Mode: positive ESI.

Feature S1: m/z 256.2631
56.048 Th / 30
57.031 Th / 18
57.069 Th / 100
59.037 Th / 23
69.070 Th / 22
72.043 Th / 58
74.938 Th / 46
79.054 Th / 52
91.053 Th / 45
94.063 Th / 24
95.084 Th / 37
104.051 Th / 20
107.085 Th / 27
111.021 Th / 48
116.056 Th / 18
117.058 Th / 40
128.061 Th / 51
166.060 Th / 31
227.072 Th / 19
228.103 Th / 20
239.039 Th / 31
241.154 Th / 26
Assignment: Ion formula probably C16H34NO+. Much of the strong signal is not assigned to this ion. tR 17.5 min.

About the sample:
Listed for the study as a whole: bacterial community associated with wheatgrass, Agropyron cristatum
Instrument: Agilent iFunnel 6550 Q-ToF LC/MS System
Preparation in this study: Agilent Eclipse C18 column (1.8 um, 2.1x50 mm), water/acetonitrile gradient with 0.1% formic acid, 2-98% in 18 min, 0.4 mL/min; Agilent 6550 Q-ToF, positive mode MS/MS.
Study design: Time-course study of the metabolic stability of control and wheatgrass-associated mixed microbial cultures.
Run details: material: mixed microbial culture
Title: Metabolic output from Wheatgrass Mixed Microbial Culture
Tags: stability, MMC
